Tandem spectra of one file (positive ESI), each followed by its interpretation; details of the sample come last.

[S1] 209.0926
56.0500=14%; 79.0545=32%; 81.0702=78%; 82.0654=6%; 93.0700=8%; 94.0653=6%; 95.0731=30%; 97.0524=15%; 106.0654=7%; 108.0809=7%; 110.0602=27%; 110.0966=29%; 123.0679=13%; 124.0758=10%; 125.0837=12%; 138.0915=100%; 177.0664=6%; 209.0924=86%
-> Tentative formulas, best first: C10H13N2O3+ (95% of fragment height). Top candidate: [M+H]+ of C10H12N2O3. If C10H13N2O3+: peaks explained: 177.0664 C9H9N2O2+, 138.0915 C8H12NO+, 124.0758 C7H10NO+, 110.0966 C7H12N+, 110.0602 C6H8NO+, 108.0809 C7H10N+, 106.0654 C7H8N+, 94.0653 C6H8N+, 93.0700 C7H9+, 82.0654 C5H8N+, 81.0702 C6H9+, 79.0545 C6H7+, 56.0500 C3H6N+. Retention time: 417 s.

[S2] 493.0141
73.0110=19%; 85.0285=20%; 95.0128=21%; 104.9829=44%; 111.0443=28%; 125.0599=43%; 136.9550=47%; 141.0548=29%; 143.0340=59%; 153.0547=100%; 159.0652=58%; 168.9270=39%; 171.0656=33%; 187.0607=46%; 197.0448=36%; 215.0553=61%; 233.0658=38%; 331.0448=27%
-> By mass alone: 171.0656 C8H11O4+, 159.0652 C7H11O4+, 153.0547 C8H9O3+, 143.0340 C6H7O4+, 141.0548 C7H9O3+, 125.0599 C7H9O2+, 111.0443 C6H7O2+, 95.0128 C5H3O2+, 85.0285 C4H5O2+. Retention time: 424 s.

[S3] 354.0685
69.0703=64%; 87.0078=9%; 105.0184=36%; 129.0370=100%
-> By mass alone: 105.0184 C3H5O4+, 87.0078 C3H3O3+, 69.0703 C5H9+. Tentative formulas, best first: C12H20NO7S2+ (89% of fragment height). Retention time: 406 s.

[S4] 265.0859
69.0339=100% <C4H5O+>; 84.0448=14% <C4H6NO+>; 99.0265=15% <C5H7S+>; 112.0395=16% <C5H6NO2+>; 116.0166=30% <C4H6NOS+>; 116.0529=8% <C5H10NS+>; 119.0163=73% <C4H7O2S+>; 127.0214=11% <C6H7OS+>; 130.0500=60% <C5H8NO3+>; 144.0116=83% <C5H6NO2S+>; 144.0480=49% <C6H10NOS+>; 162.0590=32% <C6H12NO2S+>; 172.0432=26% <C7H10NO2S+>; 202.0532=10% <C8H12NO3S+>; 230.0487=91% <C9H12NO4S+>; 247.0760=10% <C9H15N2O4S+>; 248.0588=50% <C9H14NO5S+>; 265.0862=25% <C9H17N2O5S+ precursor>
-> Tentatively CC(CSCC(N)C(=O)NCC(=O)O)C(=O)O or a related isomer (C9H16N2O5S, [M+H]+). Class: Carboxylic acids and derivatives. Estimated probability 0.52. Retention time: 419 s.
Possible structures for C9H16N2O5S [M+H]+ (probability): 46% CC(CSCC(N)C(=O)NCC(=O)O)C(=O)O; 54% other

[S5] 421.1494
91.8876=6%; 101.0428=4%; 107.0496=5% <C7H7O+>; 113.0420=20%; 119.0496=18% <C8H7O+>; 121.0652=7% <C8H9O+>; 129.0375=10%; 136.9557=6%; 147.0442=100% <C9H7O2+>; 165.0553=5% <C9H9O3+>; 241.0863=72% <C15H13O3+>; 241.1083=5% <C12H17O5+>; 265.0869=18%; 283.0981=8%; 307.0975=9% <C19H15O4+>
-> Likely formula C21H24O9 ([M+H]+, ion C21H25O9+). Estimated probability 0.88. Retention time: 399 s.

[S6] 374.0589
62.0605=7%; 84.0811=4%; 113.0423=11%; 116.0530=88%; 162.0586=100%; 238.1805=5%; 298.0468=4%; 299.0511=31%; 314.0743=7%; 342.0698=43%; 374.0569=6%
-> By mass alone: 62.0605 C2H8NO+. Retention time: 433 s.

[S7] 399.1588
69.0340=21% <C4H5O+>; 73.0111=8% <C3H5S+>; 112.0395=5% <C5H6NO2+>; 116.0164=6% <C4H6NOS+>; 130.0500=7% <C5H8NO3+>; 144.0120=11% <C5H6NO2S+>; 145.0143=6% <C5H5O5+>; 152.1071=25% <C9H14NO+>; 162.0920=6% <C10H12NO+>; 176.1069=8% <C11H14NO+>; 194.1174=5% <C11H16NO2+>; 204.1022=7% <C12H14NO2+>; 230.0480=8% <C9H12NO4S+>; 260.1105=5% <C15H18NOS+>; 278.1213=96% <C15H20NO2S+>; 296.1318=100% <C15H22NO3S+>; 324.1265=9% <C16H22NO4S+>; 399.1581=12% <C18H27N2O6S+ precursor>
-> Likely formula C18H26N2O6S ([M+H]+, ion C18H27N2O6S+). Class: Carboxylic acids and derivatives. Estimated probability 0.77. Retention time: 428 s.

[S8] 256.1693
120.0809=14% <C8H10N+>; 166.0866=54%; 167.0858=100% <C13H11+>
-> Best ion formula, uncertain: C17H22NO+. Class: Benzene and substituted derivatives. Estimated probability 0.62. Retention time: 402 s.

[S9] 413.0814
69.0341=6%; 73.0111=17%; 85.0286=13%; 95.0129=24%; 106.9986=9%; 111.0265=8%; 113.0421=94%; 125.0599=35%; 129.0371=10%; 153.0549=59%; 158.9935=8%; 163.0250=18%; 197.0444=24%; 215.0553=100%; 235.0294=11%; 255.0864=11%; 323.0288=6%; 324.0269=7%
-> By mass alone: 153.0549 C8H9O3+, 125.0599 C7H9O2+, 95.0129 C5H3O2+, 85.0286 C4H5O2+, 69.0341 C4H5O+. Retention time: 411 s.

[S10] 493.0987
69.0340=4% <C4H5O+>; 85.0287=22% <C4H5O2+>; 97.0286=6% <C5H5O2+>; 104.9830=4% <C2HO5+>; 125.0603=4% <C7H9O2+>; 127.0393=7% <C6H7O3+>; 136.9549=5%; 143.0340=7% <C6H7O4+>; 153.0551=10% <C8H9O3+>; 159.0656=5% <C7H11O4+>; 215.0555=9% <C9H11O6+>; 331.0454=100% <C16H11O8+>
-> Tentatively 3,3'-Di-O-Methylellagic Acid 4'-Glucoside, COc1c(O)cc2c(=O)oc3c(OC)c(OC4OC(CO)C(O)C(O)C4O)cc4c(=O)oc1c2c34 or a related isomer (C22H20O13, [M+H]+). Estimated probability 0.67. Retention time: 427 s.

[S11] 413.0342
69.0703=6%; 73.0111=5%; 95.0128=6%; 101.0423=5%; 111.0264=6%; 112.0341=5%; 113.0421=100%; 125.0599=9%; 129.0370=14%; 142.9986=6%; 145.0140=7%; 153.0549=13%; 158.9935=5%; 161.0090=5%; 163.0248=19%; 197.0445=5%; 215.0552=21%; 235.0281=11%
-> By mass alone: 153.0549 C8H9O3+, 125.0599 C7H9O2+, 95.0128 C5H3O2+, 69.0703 C5H9+. Tentative formulas, best first: C15H18NaO8S2+ (100% of fragment height). Retention time: 398 s.

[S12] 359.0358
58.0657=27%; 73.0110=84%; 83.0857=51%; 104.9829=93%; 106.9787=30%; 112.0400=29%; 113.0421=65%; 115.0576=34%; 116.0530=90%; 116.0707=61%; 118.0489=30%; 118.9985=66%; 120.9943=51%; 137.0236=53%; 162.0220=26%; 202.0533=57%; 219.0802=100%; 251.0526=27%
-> By mass alone: 116.0707 C5H10NO2+, 112.0400 C5H6NO2+, 83.0857 C6H11+, 58.0657 C3H8N+. Retention time: 393 s.

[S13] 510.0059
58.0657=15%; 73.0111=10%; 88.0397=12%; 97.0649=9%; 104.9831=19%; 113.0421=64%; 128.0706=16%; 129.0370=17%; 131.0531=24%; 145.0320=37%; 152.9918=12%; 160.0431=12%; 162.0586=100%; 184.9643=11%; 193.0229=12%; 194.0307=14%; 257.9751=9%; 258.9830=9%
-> By mass alone: 128.0706 C6H10NO2+, 97.0649 C6H9O+, 88.0397 C3H6NO2+, 58.0657 C3H8N+. Retention time: 400 s.

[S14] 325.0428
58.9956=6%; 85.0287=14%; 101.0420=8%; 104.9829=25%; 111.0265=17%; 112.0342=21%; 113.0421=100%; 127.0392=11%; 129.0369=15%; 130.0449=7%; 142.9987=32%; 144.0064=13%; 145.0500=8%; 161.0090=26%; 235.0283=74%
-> Tentative formulas, best first: C12H13N4O3S2+ (96% of fragment height). Top candidate: [M+H]+ of C12H12N4O3S2. If C12H13N4O3S2+: peaks explained: 235.0283 C9H7N4O2S+, 142.9987 C6H7S2+, 129.0369 C6H9OS+, 127.0392 C6H7O3+, 113.0421 C6H9S+, 111.0265 C6H7S+, 104.9829 C3H5S2+, 101.0420 C5H9S+, 85.0287 C4H5O2+, 58.9956 C2H3S+. Retention time: 428 s.

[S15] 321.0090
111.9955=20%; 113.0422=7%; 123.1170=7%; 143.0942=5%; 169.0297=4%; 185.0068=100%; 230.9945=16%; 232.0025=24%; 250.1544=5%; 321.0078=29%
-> No annotation. Retention time: 412 s.

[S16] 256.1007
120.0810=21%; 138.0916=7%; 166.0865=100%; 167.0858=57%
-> By mass alone: 138.0916 C8H12NO+, 120.0810 C8H10N+. Retention time: 405 s.

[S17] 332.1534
88.0395=17% <C3H6NO2+>; 95.0856=20% <C7H11+>; 104.9827=5% <C2HO5+>; 109.1013=9% <C8H13+>; 119.0856=9% <C9H11+>; 137.0963=15% <C9H13O+>; 155.1069=100% <C9H15O2+>; 162.0585=4% <C6H12NO2S+>; 178.0531=5% <C6H12NO3S+>; 178.1226=11% <C11H16NO+>; 196.1334=17% <C11H18NO2+>; 206.1179=15% <C12H16NO2+>; 224.1284=100% <C12H18NO3+>; 242.1391=30% <C12H20NO4+>
-> Best ion formula, uncertain: C15H26NO5S+. Estimated probability 0.64. Retention time: 410 s.

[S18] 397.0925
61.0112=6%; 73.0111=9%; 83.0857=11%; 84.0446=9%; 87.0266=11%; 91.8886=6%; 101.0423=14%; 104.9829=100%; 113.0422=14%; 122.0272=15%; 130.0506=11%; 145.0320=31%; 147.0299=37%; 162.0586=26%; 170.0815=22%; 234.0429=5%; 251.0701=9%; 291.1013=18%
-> By mass alone: 170.0815 C8H12NO3+, 130.0506 C5H8NO3+, 84.0446 C4H6NO+, 83.0857 C6H11+. Retention time: 410 s.

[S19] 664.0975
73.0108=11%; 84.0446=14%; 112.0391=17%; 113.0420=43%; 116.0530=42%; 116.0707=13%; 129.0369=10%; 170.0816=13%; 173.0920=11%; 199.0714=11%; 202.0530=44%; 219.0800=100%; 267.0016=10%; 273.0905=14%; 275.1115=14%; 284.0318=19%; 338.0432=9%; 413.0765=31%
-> By mass alone: 173.0920 C7H13N2O3+, 170.0816 C8H12NO3+, 116.0707 C5H10NO2+, 112.0391 C5H6NO2+, 84.0446 C4H6NO+. Retention time: 393 s.

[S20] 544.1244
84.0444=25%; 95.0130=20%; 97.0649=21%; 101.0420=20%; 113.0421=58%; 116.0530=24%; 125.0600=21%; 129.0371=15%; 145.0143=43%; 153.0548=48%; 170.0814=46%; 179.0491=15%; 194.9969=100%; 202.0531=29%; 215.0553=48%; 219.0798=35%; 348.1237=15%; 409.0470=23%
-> By mass alone: 170.0814 C8H12NO3+, 153.0548 C8H9O3+, 125.0600 C7H9O2+, 97.0649 C6H9O+, 95.0130 C5H3O2+, 84.0444 C4H6NO+. Retention time: 416 s.

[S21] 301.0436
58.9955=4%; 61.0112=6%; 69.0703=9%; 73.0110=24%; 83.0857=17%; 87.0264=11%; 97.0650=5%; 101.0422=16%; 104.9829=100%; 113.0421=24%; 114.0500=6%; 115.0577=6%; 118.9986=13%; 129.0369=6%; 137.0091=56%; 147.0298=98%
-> By mass alone: 83.0857 C6H11+, 69.0703 C5H9+. Retention time: 391 s.

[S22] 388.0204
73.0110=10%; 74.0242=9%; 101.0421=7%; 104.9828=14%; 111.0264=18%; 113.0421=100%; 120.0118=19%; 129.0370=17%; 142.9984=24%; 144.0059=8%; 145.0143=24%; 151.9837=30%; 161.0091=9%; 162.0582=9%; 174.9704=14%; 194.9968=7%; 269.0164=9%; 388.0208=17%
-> By mass alone: 74.0242 C2H4NO2+. Retention time: 396 s.

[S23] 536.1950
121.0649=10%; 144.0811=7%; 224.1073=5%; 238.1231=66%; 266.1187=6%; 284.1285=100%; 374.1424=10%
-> Losses from the precursor: C6H10O5 to 374.1424. By mass alone: 144.0811 C10H10N+, 121.0649 C8H9O+. Tentative formulas, best first: C20H35NNaO14+ (85% of fragment height). Retention time: 406 s.

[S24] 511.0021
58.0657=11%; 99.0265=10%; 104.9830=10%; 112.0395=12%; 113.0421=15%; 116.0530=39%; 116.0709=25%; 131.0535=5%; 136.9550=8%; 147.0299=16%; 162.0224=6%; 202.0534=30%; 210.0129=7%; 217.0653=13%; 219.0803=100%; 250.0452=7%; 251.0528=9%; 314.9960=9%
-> By mass alone: 116.0709 C5H10NO2+, 112.0395 C5H6NO2+, 58.0657 C3H8N+. Retention time: 411 s.

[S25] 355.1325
69.0339=63% <C4H5O+>; 84.0448=7% <C4H6NO+>; 91.8860=8%; 91.8909=6%; 108.0810=49% <C7H10N+>; 112.0396=11% <C5H6NO2+>; 116.0168=29% <C4H6NOS+>; 119.0164=15% <C4H7O2S+>; 130.0502=36% <C5H8NO3+>; 144.0118=46% <C5H6NO2S+>; 162.0216=8% <C5H8NO3S+>; 223.0903=61% <C11H15N2OS+>; 230.0487=36% <C9H12NO4S+>; 248.0593=10% <C9H14NO5S+>; 251.0856=16% <C12H15N2O2S+>; 281.0958=100% <C13H17N2O3S+>; 337.1227=20% <C16H21N2O4S+>; 355.1327=60% <C16H23N2O5S+ precursor>
-> Likely formula C16H22N2O5S ([M+H]+, ion C16H23N2O5S+). Estimated probability 0.72. Retention time: 390 s.

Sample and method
Instrument: Q Exactive
Sample metadata: material: Onions; extract: methanol-water 1:1; method: reverse phase C18, positive ESI, Q Exactive
Project: Burger ingredients common human diet
Repository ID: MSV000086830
